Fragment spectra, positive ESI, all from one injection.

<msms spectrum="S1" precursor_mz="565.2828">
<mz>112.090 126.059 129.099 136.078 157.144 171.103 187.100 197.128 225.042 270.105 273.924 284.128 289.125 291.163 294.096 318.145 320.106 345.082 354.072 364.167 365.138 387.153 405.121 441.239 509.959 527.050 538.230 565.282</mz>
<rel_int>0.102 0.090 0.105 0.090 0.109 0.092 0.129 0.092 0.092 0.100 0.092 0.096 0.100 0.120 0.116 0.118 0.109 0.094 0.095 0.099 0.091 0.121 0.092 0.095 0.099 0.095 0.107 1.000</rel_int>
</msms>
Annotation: The ion is C24H46NaO13+. Another ion of the same compound would help confirm this. Retention 226 s.

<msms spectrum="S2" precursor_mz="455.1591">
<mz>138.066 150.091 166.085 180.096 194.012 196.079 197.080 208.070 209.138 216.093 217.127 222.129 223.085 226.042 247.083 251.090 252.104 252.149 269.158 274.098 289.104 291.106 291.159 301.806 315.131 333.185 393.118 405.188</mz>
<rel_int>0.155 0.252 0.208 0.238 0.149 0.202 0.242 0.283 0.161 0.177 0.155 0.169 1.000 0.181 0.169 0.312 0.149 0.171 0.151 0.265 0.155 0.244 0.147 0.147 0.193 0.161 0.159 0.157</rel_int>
<annotation>"" "C9H12NO+" "" "" "C8H5ClN3O+" "" "" "C9H10N3O3+" "" "" "C8H17N4O3+" "C16H16N+" "" "" "" "" "" "C16H18N3+" "" "" "" "" "" "" "" "" "C20H18ClN6O+ (loss of C2H6O2)" ""</annotation>
</msms>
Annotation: C22H24ClN6O3+; most likely C22H23ClN6O3 as [M+H]+. No structure assigned. A better scan would help confirm this. Retention 267 s.

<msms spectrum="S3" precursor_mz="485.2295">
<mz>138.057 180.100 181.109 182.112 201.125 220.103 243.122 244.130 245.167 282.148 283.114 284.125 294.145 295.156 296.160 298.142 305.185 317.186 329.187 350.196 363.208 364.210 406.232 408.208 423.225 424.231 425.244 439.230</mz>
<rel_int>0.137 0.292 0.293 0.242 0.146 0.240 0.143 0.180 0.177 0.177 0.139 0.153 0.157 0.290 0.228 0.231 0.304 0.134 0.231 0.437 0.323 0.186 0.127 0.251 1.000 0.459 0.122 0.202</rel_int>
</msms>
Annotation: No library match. Candidate ion formulas, none certain: C26H33N2O7+, score 0.16. Precursor loses C8H13NO5 to 282.148. Retention 214 s.

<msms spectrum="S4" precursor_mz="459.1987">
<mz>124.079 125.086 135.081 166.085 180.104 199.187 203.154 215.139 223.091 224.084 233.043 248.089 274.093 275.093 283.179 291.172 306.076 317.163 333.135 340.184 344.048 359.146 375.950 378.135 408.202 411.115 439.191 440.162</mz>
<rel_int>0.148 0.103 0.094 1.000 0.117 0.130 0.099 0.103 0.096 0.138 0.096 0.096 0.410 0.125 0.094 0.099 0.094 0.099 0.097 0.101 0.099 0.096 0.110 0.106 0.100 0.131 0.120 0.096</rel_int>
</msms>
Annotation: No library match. Formula: undetermined. Precursor loses HF to 439.191. Retention 270 s.

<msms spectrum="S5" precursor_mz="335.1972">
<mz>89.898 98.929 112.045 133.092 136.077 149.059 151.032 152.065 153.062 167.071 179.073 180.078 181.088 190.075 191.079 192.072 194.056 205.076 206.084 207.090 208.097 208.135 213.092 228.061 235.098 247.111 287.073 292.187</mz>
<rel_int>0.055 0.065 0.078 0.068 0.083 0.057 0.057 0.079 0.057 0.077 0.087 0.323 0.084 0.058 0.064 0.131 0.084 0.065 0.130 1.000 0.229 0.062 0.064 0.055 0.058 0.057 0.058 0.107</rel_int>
<annotation>"" "" "" "" "" "" "" "" "" "" "" "C13H10N+ (loss of C6H13N5)" "" "" "" "" "" "C14H9N2+ (loss of C5H14N4)" "" "C14H11N2+ (loss of C5H12N4)" "" "" "" "" "C14H11N4+ (*Cc1ccc(-c2ccccc2-c2nn[nH]n2)cc1)" "" "" ""</annotation>
</msms>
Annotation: [M+H]+ of C19H22N6, probably CN1CCN(Cc2ccc(-c3ccccc3-c3nn[nH]n3)cc2)CC1. Likely class: Benzene and substituted derivatives. A better scan would help confirm this. Retention 276 s.
Chance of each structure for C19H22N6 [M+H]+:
- CN1CCN(Cc2ccc(-c3ccccc3-c3nn[nH]n3)cc2)CC1 0.70
- CCCCC(N)=NCc1ccc(-c2ccccc2-c2nn[nH]n2)cc1 0.03
- other 0.27

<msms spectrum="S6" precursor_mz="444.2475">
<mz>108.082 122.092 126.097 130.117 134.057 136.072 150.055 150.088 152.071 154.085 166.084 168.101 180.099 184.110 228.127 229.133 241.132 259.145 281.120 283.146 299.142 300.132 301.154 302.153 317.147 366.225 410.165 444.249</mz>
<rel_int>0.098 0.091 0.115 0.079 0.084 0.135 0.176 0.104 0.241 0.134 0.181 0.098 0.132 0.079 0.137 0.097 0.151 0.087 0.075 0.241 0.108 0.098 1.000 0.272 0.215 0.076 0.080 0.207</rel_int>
<annotation>"" "C3H12N3O2+" "" "" "" "C3H10N3O3+" "C8H8NO2+" "" "C8H10NO2+" "C8H12NO2+" "C9H12NO2+" "C9H14NO2+" "" "C13H14N+" "" "C14H17N2O+" "C15H17N2O+" "C15H19N2O2+ (loss of C9H15NO3)" "" "" "C22H19O+ (loss of C2H15N3O4)" "C16H18N3O3+ (loss of C8H16O2)" "" "C21H20NO+ (loss of C3H14N2O4)" "C17H21N2O4+ (loss of C7H13NO)" "C20H32NO5+ (loss of C4H2N2)" "" "C24H34N3O5+ (precursor)"</annotation>
</msms>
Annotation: Best ion formula, uncertain: C24H34N3O5+. A better scan would help confirm this. Retention 277 s.

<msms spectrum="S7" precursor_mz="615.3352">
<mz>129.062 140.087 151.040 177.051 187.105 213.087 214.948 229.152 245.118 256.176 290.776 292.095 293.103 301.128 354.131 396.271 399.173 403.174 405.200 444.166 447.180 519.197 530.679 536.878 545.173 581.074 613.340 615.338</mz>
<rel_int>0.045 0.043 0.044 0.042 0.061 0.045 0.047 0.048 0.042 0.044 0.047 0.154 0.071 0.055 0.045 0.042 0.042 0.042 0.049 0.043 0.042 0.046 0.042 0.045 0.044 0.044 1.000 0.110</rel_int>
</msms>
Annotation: The ion is C27H47N6O10+. A better scan would help confirm this. Some main peaks are unassigned, so the spectrum may be mixed. Retention 244 s.

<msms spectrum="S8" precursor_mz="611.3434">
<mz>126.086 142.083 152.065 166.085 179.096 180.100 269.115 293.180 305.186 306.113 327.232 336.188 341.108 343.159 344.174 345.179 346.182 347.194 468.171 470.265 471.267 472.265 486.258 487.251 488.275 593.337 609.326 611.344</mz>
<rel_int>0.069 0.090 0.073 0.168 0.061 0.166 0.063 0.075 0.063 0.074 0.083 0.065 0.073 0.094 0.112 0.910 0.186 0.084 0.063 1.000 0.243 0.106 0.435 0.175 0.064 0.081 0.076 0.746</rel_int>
<annotation>"" "" "C3H10N3O4+" "C9H12NO2+" "" "C10H14NO2+" "" "C11H25N4O5+" "" "C19H16NO3+" "C22H31O2+" "C17H26N3O4+" "C13H17N4O7+" "C14H23N4O6+" "C22H22N3O+" "" "" "" "C24H26N3O7+ (loss of C9H21N)" "" "" "C27H38NO6+ (loss of C6H9N3O)" "" "" "" "C33H45N4O6+ (loss of H2O)" "" "C33H47N4O7+ (precursor)"</annotation>
</msms>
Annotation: Best ion formula, uncertain: C33H47N4O7+. Retention 289 s.

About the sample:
Species: Homo sapiens
Instrument: maXis
Study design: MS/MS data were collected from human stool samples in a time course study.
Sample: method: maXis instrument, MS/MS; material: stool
Title: Human Stool Study from Human Stool
